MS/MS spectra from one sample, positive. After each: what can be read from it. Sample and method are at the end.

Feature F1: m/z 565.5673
abundant: [282.2810, 310.3122 [C20H40NO+]]
less abundant: [281.2938 [C18H37N2+], 283.2820, 299.3060 [C18H39N2O+], 309.3259 [C20H41N2+], 311.3160, 327.3383 [C20H43N2O+], 565.5649 [C36H73N2O2+ (precursor)]]
low abundance: [328.3392]
[M+H]+ of C36H72N2O2; probably N-[2-(hexadecanoylamino)ethyl]octadecanamide, CCCCCCCCCCCCCCCCCC(=O)NCCNC(=O)CCCCCCCCCCCCCCC or a near isomer. Likely class: Fatty Acyls. Eluted at 567 s.
Possible structures for C36H72N2O2 [M+H]+ (probability): N-[2-(hexadecanoylamino)ethyl]octadecanamide, CCCCCCCCCCCCCCCCCC(=O)NCCNC(=O)CCCCCCCCCCCCCCC (73%); not listed (27%)

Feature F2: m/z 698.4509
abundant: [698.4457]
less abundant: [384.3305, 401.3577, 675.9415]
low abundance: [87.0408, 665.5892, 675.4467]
Reads as siloxane background ion. This scan alone may not settle the call. Eluted at 568 s.

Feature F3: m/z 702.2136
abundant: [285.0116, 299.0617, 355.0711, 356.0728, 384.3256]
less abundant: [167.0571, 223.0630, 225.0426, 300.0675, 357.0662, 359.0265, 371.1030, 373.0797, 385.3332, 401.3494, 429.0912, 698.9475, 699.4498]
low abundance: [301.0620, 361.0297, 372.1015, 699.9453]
Reads as siloxane background ion. Eluted at 573 s.

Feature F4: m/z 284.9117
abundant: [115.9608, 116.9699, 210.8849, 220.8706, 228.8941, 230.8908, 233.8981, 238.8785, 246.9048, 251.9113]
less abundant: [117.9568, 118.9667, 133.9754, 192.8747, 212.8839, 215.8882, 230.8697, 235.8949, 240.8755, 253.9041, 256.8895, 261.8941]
Reads as inorganic or metal-containing ion. Eluted at 622 s.

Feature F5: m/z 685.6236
abundant: [384.3275 [C26H42NO+], 386.3432 [C26H44NO+]]
less abundant: [105.0680, 385.3280, 387.3478, 401.3523 [C26H45N2O+], 403.3683 [C26H47N2O+], 667.6125 [C44H79N2O2+]]
low abundance: [402.3551, 404.3691, 668.6172]
Tentative composition C44H81N2O3+. Eluted at 634 s.
Possible structures for C44H80N2O3 [M+H]+ (probability): CCCCCCCCCCCCCCCCCC(=O)NCc1cccc(CNC(=O)CCCCCCCCCCC(O)CCCCCC)c1 (26%); not listed (74%)

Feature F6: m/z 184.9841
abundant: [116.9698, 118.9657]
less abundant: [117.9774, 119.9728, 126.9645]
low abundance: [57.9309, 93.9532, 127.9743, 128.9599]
Reads as inorganic or metal-containing ion. Eluted at 642 s.

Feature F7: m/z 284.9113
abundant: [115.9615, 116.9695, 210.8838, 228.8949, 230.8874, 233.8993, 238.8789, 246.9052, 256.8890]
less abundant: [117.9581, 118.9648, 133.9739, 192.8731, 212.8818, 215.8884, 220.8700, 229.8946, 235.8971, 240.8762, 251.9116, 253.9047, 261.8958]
Reads as inorganic or metal-containing ion. Eluted at 656 s.

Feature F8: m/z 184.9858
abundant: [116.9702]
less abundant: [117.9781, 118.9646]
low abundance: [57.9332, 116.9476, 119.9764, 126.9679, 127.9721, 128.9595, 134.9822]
Reads as inorganic or metal-containing ion. Eluted at 665 s.

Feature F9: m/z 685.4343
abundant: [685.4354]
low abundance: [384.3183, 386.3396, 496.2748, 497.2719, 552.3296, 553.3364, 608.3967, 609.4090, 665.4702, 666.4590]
Tentative composition C42H63NaO4P+. This ion alone may not settle the call. Eluted at 677 s.

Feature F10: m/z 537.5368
abundant: [282.2802 [C18H36NO+]]
less abundant: [281.2962 [C18H37N2+], 283.2833, 299.3072 [C18H39N2O+]]
low abundance: [300.3087]
Tentatively N-[2-(hexadecanoylamino)ethyl]hexadecanamide, CCCCCCCCCCCCCCCC(=O)NCCNC(=O)CCCCCCCCCCCCCCC or a related isomer (C34H68N2O2, [M+H]+). Likely class: Fatty Acyls. Eluted at 678 s.
Possible structures for C34H68N2O2 [M+H]+ (probability): N-[2-(hexadecanoylamino)ethyl]hexadecanamide, CCCCCCCCCCCCCCCC(=O)NCCNC(=O)CCCCCCCCCCCCCCC (68%); not listed (32%)

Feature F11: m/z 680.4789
abundant: [495.2673 [C30H40O4P+], 551.3298 [C34H48O4P+], 552.3340, 607.3918 [C38H56O4P+], 608.3939, 663.4507 [C42H64O4P+], 664.4543]
less abundant: [439.2032 [C26H32O4P+], 496.2684]
low abundance: [497.2770, 553.3269, 607.3262, 609.3964, 665.4567, 677.4070, 678.4053]
[M+NH4]+ of C42H63O4P, probably Tris(2,4-di-tert-butylphenyl)phosphate, CC(C)(C)c1ccc(OP(=O)(Oc2ccc(C(C)(C)C)cc2C(C)(C)C)Oc2ccc(C(C)(C)C)cc2C(C)(C)C)c(C(C)(C)C)c1. Eluted at 680 s.
Possible structures for C42H63O4P [M+NH4]+ (probability): Tris(2,4-di-tert-butylphenyl)phosphate, CC(C)(C)c1ccc(OP(=O)(Oc2ccc(C(C)(C)C)cc2C(C)(C)C)Oc2ccc(C(C)(C)C)cc2C(C)(C)C)c(C(C)(C)C)c1 (80%); not listed (20%)

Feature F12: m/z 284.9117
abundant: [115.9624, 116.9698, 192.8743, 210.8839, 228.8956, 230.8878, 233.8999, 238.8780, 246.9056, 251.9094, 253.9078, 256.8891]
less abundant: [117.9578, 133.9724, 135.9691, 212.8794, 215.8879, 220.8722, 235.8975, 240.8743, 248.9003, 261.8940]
Reads as inorganic or metal-containing ion. Eluted at 685 s.

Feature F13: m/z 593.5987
abundant: [310.3116 [C20H40NO+], 311.3142]
less abundant: [309.3301, 327.3395, 328.3416]
Tentative composition C38H77N2O2+. The call may need more than this one scan. Eluted at 688 s.
Possible structures for C38H76N2O2 [M+H]+ (probability): CCCCCCCCCCCCCCCCCC(=O)NCCNC(=O)CCCCCCCCCCCCCCCCC (52%); N-(2-aminoethyl)-N-octadecanoyloctadecanamide, CCCCCCCCCCCCCCCCCC(=O)N(CCN)C(=O)CCCCCCCCCCCCCCCCC (3%); not listed (45%)

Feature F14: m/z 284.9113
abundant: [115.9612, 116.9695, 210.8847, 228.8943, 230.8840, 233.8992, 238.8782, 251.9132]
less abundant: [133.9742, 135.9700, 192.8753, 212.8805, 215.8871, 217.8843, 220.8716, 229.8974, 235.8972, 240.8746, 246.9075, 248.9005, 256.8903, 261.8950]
Reads as inorganic or metal-containing ion. Eluted at 718 s.

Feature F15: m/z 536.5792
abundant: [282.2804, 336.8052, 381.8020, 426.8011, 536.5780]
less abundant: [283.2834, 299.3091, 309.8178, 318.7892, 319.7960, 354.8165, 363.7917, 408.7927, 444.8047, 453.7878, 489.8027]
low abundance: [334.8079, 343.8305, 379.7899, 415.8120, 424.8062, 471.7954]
Reads as inorganic or metal-containing ion. Eluted at 718 s.

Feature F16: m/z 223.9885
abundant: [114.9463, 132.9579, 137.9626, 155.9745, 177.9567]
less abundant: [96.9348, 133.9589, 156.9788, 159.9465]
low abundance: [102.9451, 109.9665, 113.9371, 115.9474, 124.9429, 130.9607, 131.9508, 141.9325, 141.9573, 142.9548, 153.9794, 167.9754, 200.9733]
Reads as inorganic or metal-containing ion. Eluted at 728 s.

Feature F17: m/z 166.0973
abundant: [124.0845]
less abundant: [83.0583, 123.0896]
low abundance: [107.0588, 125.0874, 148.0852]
Tentative composition C8H12N3O+. This scan alone may not settle the call. Much of the strong signal is not assigned to this ion. Eluted at 729 s.

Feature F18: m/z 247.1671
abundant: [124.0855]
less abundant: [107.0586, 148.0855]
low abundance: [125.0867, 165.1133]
Tentative composition C12H19N6+. The call may need more than this one scan. Eluted at 731 s.

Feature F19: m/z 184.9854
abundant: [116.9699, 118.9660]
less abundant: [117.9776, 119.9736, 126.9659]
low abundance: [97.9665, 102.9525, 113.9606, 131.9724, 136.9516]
Reads as inorganic or metal-containing ion. Eluted at 734 s.

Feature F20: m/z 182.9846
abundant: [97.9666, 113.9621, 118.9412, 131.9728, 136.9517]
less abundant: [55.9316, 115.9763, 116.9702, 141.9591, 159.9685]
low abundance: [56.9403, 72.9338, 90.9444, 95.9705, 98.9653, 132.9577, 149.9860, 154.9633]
Reads as inorganic or metal-containing ion. Eluted at 743 s.

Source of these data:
Sample origin: Leptospira
Instrument: maXis
Run details: medium: minimal medium; method: C18 LC-MS/MS positive mode, maXis; strain: V10
Study: Leptospira-media-test
